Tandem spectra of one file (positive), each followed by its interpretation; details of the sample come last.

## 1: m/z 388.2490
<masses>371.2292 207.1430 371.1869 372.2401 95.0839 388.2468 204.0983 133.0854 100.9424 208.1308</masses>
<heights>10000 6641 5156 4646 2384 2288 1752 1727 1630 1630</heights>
Tentative composition C16H38NO9+. A better scan would help confirm this. Much of the strong signal is not assigned to this ion. It comes off at 145 s.

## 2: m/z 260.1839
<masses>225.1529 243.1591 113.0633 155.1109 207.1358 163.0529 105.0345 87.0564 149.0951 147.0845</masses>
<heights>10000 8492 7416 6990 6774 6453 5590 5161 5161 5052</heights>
Losses from the precursor: NH3 to 243.1591. It comes off at 207 s.

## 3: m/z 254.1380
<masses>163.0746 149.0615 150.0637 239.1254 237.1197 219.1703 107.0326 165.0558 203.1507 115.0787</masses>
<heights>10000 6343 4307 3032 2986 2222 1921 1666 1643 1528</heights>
Tentative composition C13H20NO4+. It comes off at 252 s.

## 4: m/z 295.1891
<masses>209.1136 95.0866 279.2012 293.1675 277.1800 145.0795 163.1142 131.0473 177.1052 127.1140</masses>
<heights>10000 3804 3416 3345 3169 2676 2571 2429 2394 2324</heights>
Losses from the precursor: H2O to 277.1800. Low-mass fragments fit 95.0866 C7H11+. It comes off at 282 s.

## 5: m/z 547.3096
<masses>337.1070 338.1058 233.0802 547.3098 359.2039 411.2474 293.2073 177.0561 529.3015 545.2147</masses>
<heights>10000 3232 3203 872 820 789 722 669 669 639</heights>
Tentative formulas, best first: C33H43N2O5+ (score 0.12, explains 81%); C28H43N4O7+ (score 0.10, explains 80%). It comes off at 288 s.

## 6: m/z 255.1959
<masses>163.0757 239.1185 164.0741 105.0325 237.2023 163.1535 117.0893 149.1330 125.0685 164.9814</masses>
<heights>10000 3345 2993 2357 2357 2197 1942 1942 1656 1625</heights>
Tentative composition C15H27O3+. Another ion of the same compound would help confirm this. Much of the strong signal is not assigned to this ion. It comes off at 289 s.

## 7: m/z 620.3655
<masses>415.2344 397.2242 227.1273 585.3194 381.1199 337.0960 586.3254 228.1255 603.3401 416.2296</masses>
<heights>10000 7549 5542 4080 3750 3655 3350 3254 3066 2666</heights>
<ion>"C21H35O8+" "C21H33O7+" "C12H19O4+" "" "" "" "C29H48NO11+ (loss of CH6O)" "C11H18NO4+" "C30H51O12+ (loss of NH3)" "C20H34NO8+"</ion>
Composition C30H54NO12+; not identified further. A better scan would help confirm this. Estimated probability 0.93. It comes off at 315 s.

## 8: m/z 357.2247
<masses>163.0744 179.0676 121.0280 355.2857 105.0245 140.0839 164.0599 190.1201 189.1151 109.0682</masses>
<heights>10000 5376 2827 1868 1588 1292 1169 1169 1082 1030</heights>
Unassigned. It comes off at 319 s.

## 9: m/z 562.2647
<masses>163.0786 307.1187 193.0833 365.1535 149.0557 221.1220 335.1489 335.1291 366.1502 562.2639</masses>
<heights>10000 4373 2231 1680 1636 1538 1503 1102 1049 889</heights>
Tentative composition C29H40NO10+. Another ion of the same compound would help confirm this. It comes off at 383 s.

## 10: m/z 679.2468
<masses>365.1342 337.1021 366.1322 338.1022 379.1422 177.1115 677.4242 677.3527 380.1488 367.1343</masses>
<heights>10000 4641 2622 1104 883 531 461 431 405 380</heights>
Unassigned. It comes off at 385 s.

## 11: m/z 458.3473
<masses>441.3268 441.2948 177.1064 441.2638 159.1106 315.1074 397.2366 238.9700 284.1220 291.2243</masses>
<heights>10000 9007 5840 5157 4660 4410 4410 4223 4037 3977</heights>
No confident match or formula. It comes off at 389 s.

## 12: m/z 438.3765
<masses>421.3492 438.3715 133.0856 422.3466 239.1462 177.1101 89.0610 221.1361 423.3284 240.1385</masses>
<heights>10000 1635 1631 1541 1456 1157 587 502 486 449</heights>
<ion>"C23H49O6+ (loss of NH3)" "" "" "C22H48NO6+ (loss of CH4)" "" "" "" "" "" ""</ion>
Likely formula C23H48O6 ([M+NH4]+, ion C23H52NO6+). A better scan would help confirm this. Estimated probability 0.72. It comes off at 397 s.
Structure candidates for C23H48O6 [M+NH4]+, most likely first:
- 2-[2-[2-[2-(2-tridecoxyethoxy)ethoxy]ethoxy]ethoxy]ethanol, CCCCCCCCCCCCCOCCOCCOCCOCCOCCO 0.10
- CC(C)CCCCCCCCCCOCCOCCOCCOCCOCCO 0.03
- not listed 0.87

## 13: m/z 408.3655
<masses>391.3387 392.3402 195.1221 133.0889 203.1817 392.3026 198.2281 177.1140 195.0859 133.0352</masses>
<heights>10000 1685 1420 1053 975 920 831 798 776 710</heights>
<ion>"C22H47O5+ (loss of NH3)" "" "C8H19O5+" "" "C15H23+" "" "" "" "" ""</ion>
Tentative composition C22H50NO5+. Another ion of the same compound would help confirm this. Estimated probability 0.50. It comes off at 442 s.

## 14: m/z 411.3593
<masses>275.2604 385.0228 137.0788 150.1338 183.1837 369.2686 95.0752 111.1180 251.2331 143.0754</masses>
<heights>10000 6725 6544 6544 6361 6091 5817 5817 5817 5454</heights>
Low-mass fragments fit 111.1180 C8H15+. It comes off at 479 s.

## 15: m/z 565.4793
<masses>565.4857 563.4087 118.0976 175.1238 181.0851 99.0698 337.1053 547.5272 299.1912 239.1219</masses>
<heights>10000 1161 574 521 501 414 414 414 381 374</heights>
Low-mass fragments fit 118.0976 C4H12N3O+. It comes off at 546 s.

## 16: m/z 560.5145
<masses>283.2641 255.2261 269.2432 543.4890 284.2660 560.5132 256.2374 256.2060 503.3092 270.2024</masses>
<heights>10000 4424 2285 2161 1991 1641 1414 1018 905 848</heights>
Losses from the precursor: NH3 to 543.4890. It comes off at 558 s.

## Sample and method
Sample origin: Homo sapiens
Acquired on: maXis
Extract: 80% methanol
Clinical group: deceased
Treatment: decomposition of donor body outdoors
Material: skin swab
Method: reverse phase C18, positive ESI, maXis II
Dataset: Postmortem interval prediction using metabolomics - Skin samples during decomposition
